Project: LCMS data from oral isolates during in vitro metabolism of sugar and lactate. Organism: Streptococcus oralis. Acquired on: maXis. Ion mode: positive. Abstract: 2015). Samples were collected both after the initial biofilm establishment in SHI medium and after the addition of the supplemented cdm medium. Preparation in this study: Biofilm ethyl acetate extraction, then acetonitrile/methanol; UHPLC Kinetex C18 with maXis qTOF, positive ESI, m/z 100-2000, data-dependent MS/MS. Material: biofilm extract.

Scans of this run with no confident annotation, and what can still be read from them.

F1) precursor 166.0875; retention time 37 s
peak 166.086 I=21 [precursor]
peak 163.062 I=9
peak 151.099 I=8
peak 149.058 I=5 [C9H9O2+ loss of NH3]
peak 148.995 I=6
peak 146.998 I=6
peak 135.101 I=6
peak 134.095 I=11
peak 131.053 I=5
peak 125.986 I=13
peak 121.083 I=15
peak 120.080 I=100 [C8H10N+ loss of CH2O2]
peak 119.069 I=6
peak 118.063 I=9 [C8H8N+ loss of CH4O2]
peak 108.052 I=6
peak 107.050 I=9 [C7H7O+ loss of C2H5NO]
peak 104.058 I=15
peak 103.054 I=57 [C8H7+ loss of CH5NO2]
peak 102.048 I=7
peak 93.069 I=8 [C7H9+ loss of C2H3NO2]
peak 91.056 I=8 [C7H7+ loss of C2H5NO2]
Annotation: Likely formula C9H11NO2 ([M+H]+, ion C9H12NO2+). A better scan would help confirm this. Confidence 0.84.
Structure candidates, most likely first: Phenylalanine, NC(Cc1ccccc1)C(=O)O as [M+H]+ (0.08); Cinnamic acid, O=C(O)C=Cc1ccccc1 as [M+NH4]+ (0.07); none of these (0.85)

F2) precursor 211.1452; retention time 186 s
peak 211.143 I=100 [precursor]
peak 209.161 I=2
peak 206.027 I=2
peak 195.120 I=3
peak 194.956 I=2
peak 194.121 I=2
peak 193.899 I=2
peak 186.967 I=3
peak 184.162 I=2
peak 184.118 I=2
peak 183.147 I=16 [C10H19N2O+ loss of CO]
peak 176.976 I=2
peak 169.952 I=2
peak 169.084 I=2
peak 168.960 I=3
peak 158.972 I=5
peak 158.029 I=3
peak 157.010 I=3
peak 155.152 I=3 [C9H19N2+ loss of C2O2]
peak 155.081 I=3 [C7H11N2O2+ loss of C4H8]
peak 154.074 I=17
peak 153.068 I=4
peak 148.030 I=3
peak 146.005 I=2
peak 138.130 I=5
peak 127.111 I=3 [C8H15O+ loss of C3H4N2O]
peak 127.084 I=3 [C6H11N2O+ loss of C5H8O]
peak 125.983 I=2
peak 124.111 I=3 [C8H14N+ loss of C3H5NO2]
peak 120.081 I=3 [C8H10N+ loss of C3H9NO2]
peak 116.993 I=4
peak 114.092 I=3 [C6H12NO+ loss of C5H7NO]
peak 109.074 I=3 [C6H9N2+]
peak 101.951 I=2
peak 98.061 I=3 [C5H8NO+]
peak 94.064 I=2 [C6H8N+]
Annotation: [M+H]+ of C11H18N2O2; a weak lead is Cyclo(proline-leucine), CC(C)CC1NC(=O)C2CCCN2C1=O or something close to it. Class: Carboxylic acids and derivatives. Confidence 0.56.
Structure candidates for C11H18N2O2 [M+H]+, most likely first: Cyclo(proline-leucine), CC(C)CC1NC(=O)C2CCCN2C1=O (0.56); CCCCC1NC(=O)C2CCCN2C1=O (0.04); none of these (0.40)

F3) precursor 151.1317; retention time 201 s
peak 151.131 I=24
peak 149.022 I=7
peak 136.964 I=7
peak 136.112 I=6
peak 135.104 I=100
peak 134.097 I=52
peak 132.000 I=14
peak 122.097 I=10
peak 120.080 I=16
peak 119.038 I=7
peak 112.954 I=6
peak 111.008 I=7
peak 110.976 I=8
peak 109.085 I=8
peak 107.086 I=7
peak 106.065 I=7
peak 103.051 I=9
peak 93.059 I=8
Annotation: No formula scored well. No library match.

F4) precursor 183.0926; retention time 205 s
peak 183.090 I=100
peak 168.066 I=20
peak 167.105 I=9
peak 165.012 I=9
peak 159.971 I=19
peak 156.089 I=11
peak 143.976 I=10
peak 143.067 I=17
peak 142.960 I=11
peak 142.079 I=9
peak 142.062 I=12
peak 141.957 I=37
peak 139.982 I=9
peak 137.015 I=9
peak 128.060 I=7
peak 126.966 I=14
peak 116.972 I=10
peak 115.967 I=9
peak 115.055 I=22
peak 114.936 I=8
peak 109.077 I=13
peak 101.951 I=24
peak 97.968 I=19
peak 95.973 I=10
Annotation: Ion formula C12H11N2+; adduct and structure open. A better scan would help confirm this. Some main peaks are unassigned, so the spectrum may be mixed.

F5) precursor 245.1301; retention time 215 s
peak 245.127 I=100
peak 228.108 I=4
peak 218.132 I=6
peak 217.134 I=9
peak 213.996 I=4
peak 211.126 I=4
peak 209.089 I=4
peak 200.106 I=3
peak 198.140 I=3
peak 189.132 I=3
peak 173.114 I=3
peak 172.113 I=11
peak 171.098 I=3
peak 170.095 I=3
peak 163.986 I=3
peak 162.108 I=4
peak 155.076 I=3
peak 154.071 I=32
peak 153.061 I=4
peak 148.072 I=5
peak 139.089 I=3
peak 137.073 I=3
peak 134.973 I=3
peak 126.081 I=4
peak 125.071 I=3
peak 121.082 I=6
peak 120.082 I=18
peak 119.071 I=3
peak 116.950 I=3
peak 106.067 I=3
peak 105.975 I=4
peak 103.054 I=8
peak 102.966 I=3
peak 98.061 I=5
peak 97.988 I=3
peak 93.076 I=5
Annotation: Ion formula C14H17N2O2+; adduct and structure open.

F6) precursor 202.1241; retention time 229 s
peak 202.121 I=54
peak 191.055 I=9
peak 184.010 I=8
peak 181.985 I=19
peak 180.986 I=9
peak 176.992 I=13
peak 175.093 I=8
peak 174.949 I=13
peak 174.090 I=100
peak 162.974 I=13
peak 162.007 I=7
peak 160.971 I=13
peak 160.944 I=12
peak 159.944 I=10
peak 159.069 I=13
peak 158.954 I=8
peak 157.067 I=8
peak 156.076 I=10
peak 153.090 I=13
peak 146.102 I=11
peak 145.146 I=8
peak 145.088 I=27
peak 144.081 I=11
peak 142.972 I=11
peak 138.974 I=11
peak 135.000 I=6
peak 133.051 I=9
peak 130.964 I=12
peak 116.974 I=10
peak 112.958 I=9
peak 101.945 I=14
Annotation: Likely formula C13H15NO ([M+H]+, ion C13H16NO+).

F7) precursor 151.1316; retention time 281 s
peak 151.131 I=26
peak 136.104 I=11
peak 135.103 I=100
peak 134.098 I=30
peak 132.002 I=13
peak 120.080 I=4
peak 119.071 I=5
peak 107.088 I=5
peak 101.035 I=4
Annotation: Best ion formula, uncertain: C10H16N+. What was isolated is the M+1 isotope of that ion. Confidence 0.88.

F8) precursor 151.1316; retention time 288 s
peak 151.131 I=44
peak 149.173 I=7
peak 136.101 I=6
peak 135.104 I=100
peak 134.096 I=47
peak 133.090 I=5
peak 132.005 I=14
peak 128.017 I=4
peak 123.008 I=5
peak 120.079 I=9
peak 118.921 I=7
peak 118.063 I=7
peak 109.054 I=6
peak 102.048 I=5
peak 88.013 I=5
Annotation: Best ion formula, uncertain: C10H16N+. What was isolated is the M+1 isotope of that ion. Confidence 0.50.

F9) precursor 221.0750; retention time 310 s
peak 221.073 I=100 [precursor]
peak 215.980 I=5
peak 215.025 I=4
peak 205.057 I=5
peak 203.064 I=5 [C11H11N2S+ loss of H2O]
peak 182.959 I=5
peak 178.048 I=4
peak 177.087 I=7
peak 177.047 I=33 [C9H9N2S+ loss of C2H4O]
peak 176.047 I=4
peak 175.033 I=6 [C9H7N2S+ loss of C2H6O]
peak 171.030 I=4
peak 165.025 I=5
peak 163.027 I=6
peak 158.939 I=7
peak 151.038 I=6
peak 150.038 I=22 [C8H8NS+ loss of C3H5NO]
peak 149.027 I=5
peak 141.960 I=5
peak 137.027 I=6
peak 136.021 I=16 [C7H6NS+ from *c1nc2ccccc2s1]
peak 135.010 I=5
peak 133.003 I=5
peak 124.032 I=7
peak 109.009 I=5 [C6H5S+]
peak 101.949 I=4
Annotation: Likely 2-(4-Morpholinyl)benzothiazole, c1ccc2sc(N3CCOCC3)nc2c1 (C11H12N2OS, [M+H]+). Confidence 0.80.
Structure candidates for C11H12N2OS [M+H]+, most likely first: 2-(4-Morpholinyl)benzothiazole, c1ccc2sc(N3CCOCC3)nc2c1 (0.80); none of these (0.20)

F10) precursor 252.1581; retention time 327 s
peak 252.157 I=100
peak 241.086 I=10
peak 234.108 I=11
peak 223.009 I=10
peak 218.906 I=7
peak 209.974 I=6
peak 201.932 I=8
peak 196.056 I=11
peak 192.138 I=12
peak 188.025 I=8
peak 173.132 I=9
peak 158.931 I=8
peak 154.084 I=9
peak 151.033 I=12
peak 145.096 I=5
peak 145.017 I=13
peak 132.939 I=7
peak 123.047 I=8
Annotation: Ion formula C12H23NNaO3+; adduct and structure open. This ion alone may not settle the call.

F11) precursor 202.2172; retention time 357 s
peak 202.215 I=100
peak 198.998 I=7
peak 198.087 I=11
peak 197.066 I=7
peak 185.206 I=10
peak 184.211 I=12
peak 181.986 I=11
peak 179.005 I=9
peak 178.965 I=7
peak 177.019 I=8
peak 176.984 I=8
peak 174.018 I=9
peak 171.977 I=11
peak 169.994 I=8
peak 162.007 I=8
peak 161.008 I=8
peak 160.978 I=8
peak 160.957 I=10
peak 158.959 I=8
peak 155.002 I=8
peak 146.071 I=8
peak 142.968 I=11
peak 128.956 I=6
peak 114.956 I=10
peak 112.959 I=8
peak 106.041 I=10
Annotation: Best ion formula, uncertain: C12H28NO+. A better scan would help confirm this.

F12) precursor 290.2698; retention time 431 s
peak 290.269 I=100 [precursor]
peak 273.221 I=3
peak 272.250 I=3
peak 252.086 I=2
peak 247.106 I=3
peak 246.978 I=3
peak 244.243 I=3
peak 243.251 I=11
peak 242.247 I=41 [C15H32NO+ loss of CH4O2]
peak 228.226 I=4
peak 223.942 I=3
peak 218.141 I=3
peak 214.923 I=2
peak 214.220 I=3
peak 212.250 I=3
peak 209.934 I=2
peak 204.881 I=2
peak 146.996 I=3
peak 127.127 I=2
peak 124.978 I=2
peak 122.080 I=6 [C4H12NO3+]
peak 118.087 I=3 [C5H12NO2+]
peak 110.979 I=3
Annotation: Best ion formula, uncertain: C16H36NO3+. A better scan would help confirm this. Confidence 0.78.

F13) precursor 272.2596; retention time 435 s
peak 272.258 I=53 [precursor]
peak 255.250 I=19
peak 254.247 I=100 [C16H32NO+ loss of H2O]
peak 100.076 I=6 [C5H10NO+]
Annotation: Likely formula C16H33NO2 ([M+H]+, ion C16H34NO2+). A better scan would help confirm this. Confidence 0.92.

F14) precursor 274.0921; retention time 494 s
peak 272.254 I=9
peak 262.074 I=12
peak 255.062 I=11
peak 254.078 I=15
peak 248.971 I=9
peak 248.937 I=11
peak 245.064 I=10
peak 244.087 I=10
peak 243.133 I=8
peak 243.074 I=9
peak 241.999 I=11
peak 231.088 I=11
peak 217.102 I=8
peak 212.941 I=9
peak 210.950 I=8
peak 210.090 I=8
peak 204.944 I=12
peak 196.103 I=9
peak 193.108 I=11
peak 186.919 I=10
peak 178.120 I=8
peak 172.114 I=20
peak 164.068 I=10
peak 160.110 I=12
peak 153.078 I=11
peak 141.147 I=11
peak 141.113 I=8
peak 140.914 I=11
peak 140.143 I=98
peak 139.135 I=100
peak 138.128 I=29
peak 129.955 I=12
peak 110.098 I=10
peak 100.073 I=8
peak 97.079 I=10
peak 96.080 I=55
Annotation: By mass alone: 138.128 C9H16N+, 110.098 C7H12N+. Tentative formulas, best first: C12H20NO2S2+, score 0.15. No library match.

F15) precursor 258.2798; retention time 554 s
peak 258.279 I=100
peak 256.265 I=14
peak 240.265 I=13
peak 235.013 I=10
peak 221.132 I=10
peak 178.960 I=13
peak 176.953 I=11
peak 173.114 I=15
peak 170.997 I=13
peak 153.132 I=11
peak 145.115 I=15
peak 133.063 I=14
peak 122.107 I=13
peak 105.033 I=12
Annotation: Best ion formula, uncertain: C16H36NO+. A better scan would help confirm this.
